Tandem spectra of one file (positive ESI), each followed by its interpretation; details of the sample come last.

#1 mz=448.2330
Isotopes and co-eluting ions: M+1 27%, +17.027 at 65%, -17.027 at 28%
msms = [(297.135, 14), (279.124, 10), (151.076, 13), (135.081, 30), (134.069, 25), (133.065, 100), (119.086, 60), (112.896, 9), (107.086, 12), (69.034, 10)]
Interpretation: Tentative composition C24H34NO7+. Observed at 1.2 min. Collision energy 35.

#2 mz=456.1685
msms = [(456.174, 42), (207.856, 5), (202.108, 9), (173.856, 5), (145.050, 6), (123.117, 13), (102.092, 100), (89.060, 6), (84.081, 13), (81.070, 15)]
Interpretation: Tentative formulas, best first: C21H30NO8S+ 0.63. The spectrum may be mixed. Observed at 1.2 min. Collision energy 35.

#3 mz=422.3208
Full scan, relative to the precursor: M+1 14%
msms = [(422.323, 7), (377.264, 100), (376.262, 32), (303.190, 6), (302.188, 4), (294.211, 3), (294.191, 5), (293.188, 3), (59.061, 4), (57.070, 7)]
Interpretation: Losses from the precursor: C2H7N to 377.264. Observed at 1.2 min. Collision energy 35.

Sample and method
Organism: Vibrio cholerae
Instrument: Thermo Fusion Orbitrap
Method: hilic pos
Strain: N16961 background
Material: bacterial cells
Run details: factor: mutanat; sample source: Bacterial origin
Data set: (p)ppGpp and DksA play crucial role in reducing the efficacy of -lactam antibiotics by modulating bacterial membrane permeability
